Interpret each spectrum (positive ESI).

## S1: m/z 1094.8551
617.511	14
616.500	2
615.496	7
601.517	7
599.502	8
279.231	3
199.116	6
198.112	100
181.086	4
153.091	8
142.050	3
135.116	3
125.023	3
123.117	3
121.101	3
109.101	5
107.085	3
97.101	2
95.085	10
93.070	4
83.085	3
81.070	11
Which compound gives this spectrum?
Low-mass fragments fit 109.101 C8H13+, 95.085 C7H11+, 81.070 C6H9+. Eluted at 10.2 min.

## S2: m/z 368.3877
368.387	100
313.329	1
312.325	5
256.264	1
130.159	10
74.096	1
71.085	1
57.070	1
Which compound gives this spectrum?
Tentatively N,N-dibutylhexadecanamide, CCCCCCCCCCCCCCCC(=O)N(CCCC)CCCC or a related isomer (C24H49NO, [M+H]+). Estimated probability 0.51. Eluted at 10.2 min.
Fragment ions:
  57.070 = C4H9+
  71.085 = C5H11+
  74.096 = C4H12N+
  130.159 = C8H20N+
  256.264 = C16H34NO+ (loss of C8H16)
  312.325 = C20H42NO+ (loss of C4H8)
  368.387 = C24H50NO+ precursor
Chance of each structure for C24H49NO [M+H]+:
  N,N-dibutylhexadecanamide, CCCCCCCCCCCCCCCC(=O)N(CCCC)CCCC 0.51
  other 0.49

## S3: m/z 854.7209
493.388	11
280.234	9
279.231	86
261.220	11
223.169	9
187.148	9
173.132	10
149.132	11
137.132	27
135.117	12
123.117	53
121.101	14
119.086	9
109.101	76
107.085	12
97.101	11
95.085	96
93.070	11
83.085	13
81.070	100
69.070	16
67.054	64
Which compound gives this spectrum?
Likely formula C54H92O6 ([M+NH4]+, ion C54H96NO6+). Class: Glycerolipids. This scan alone may not settle the call. Estimated probability 0.91. Eluted at 10.2 min.
Fragment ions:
  67.054 = C5H7+
  69.070 = C5H9+
  81.070 = C6H9+
  83.085 = C6H11+
  93.070 = C7H9+
  95.085 = C7H11+
  97.101 = C7H13+
  107.085 = C8H11+
  109.101 = C8H13+
  119.086 = C9H11+
  121.101 = C9H13+
  123.117 = C9H15+
  135.117 = C10H15+
  137.132 = C10H17+
  149.132 = C11H17+
  173.132 = C13H17+
  187.148 = C14H19+
  223.169 = C14H23O2+
  261.220 = C18H29O+
  279.231 = C18H31O2+
  493.388 = C30H53O5+

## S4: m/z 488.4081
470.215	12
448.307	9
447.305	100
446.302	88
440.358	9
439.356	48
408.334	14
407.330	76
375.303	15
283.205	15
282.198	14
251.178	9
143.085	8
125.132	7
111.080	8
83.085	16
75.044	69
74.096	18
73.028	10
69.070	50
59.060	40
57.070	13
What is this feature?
Low-mass fragments fit 143.085 C11H11+, 125.132 C9H17+, 111.080 C7H11O+, 83.085 C6H11+, 75.044 C3H7O2+, 74.096 C4H12N+, 73.028 C3H5O2+, 69.070 C5H9+, 59.060 C2H7N2+, 57.070 C4H9+. Eluted at 10.1 min.

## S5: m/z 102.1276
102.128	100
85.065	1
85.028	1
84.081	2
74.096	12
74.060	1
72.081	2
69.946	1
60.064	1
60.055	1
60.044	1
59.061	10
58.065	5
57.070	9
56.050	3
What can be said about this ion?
[M+H]+ of C6H15N; best candidate, uncertain: Triethylamine, CCN(CC)CC. Class: Organonitrogen compounds. Estimated probability 0.61. Eluted at 10.2 min.
Fragment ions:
  57.070 = C4H9+ (loss of C2H7N)
  58.065 = C3H8N+ (loss of C3H8)
  72.081 = C4H10N+ (loss of C2H6)
  74.096 = C4H12N+ (loss of C2H4)
  102.128 = C6H16N+ precursor
Chance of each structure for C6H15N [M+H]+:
  Triethylamine, CCN(CC)CC 0.61
  N,N-dimethylbutylamine, CCCCN(C)C 0.04
  hexylamine, CCCCCCN 0.03
  other 0.32

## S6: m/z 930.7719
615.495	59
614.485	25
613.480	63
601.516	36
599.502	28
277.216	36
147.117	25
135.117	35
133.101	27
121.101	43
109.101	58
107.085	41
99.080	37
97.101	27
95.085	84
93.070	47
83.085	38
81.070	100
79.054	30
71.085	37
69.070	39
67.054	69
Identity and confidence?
Likely formula C57H100O8 ([M+NH4]+, ion C57H104NO8+). Estimated probability 0.87. Eluted at 10.2 min.
Fragment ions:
  67.054 = C5H7+
  69.070 = C5H9+
  71.085 = C5H11+
  79.054 = C6H7+
  81.070 = C6H9+
  83.085 = C6H11+
  93.070 = C7H9+
  95.085 = C7H11+
  97.101 = C7H13+
  99.080 = C6H11O+
  107.085 = C8H11+
  109.101 = C8H13+
  121.101 = C9H13+
  133.101 = C10H13+
  135.117 = C10H15+
  147.117 = C11H15+
  277.216 = C18H29O2+
  599.502 = C39H67O4+
  601.516 = C39H69O4+
  613.480 = C39H65O5+
  615.495 = C39H67O5+

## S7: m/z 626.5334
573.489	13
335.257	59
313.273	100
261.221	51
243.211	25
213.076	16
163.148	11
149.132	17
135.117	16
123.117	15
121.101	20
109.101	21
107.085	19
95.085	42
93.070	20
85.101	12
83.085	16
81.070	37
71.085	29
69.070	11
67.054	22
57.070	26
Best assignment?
Ion formula probably C37H72NO6+. Eluted at 10.2 min.
Fragment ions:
  57.070 = C4H9+
  67.054 = C5H7+
  69.070 = C5H9+
  71.085 = C5H11+
  81.070 = C6H9+
  83.085 = C6H11+
  85.101 = C6H13+
  93.070 = C7H9+
  95.085 = C7H11+
  107.085 = C8H11+
  109.101 = C8H13+
  121.101 = C9H13+
  123.117 = C9H15+
  135.117 = C10H15+
  149.132 = C11H17+
  163.148 = C12H19+
  213.076 = C10H13O5+
  243.211 = C18H27+
  261.221 = C18H29O+
  313.273 = C19H37O3+
  335.257 = C21H35O3+
  573.489 = C37H65O4+ (loss of 2 H2O + NH3)

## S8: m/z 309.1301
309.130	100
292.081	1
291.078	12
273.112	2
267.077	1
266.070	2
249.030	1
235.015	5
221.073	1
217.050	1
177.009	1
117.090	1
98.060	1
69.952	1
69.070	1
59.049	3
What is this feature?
Ion formula probably C14H22NaO6+. This scan alone may not settle the call. Eluted at 10.2 min.

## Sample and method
Sample origin: Alternaria
MS platform: Q Exactive
Preparation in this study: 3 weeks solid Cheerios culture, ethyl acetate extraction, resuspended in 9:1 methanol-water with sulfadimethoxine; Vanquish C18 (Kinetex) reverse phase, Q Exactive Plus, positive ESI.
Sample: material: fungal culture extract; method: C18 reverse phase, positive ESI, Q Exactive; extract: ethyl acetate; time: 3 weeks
Dataset: Chemical and Genetic Fungal Diversity
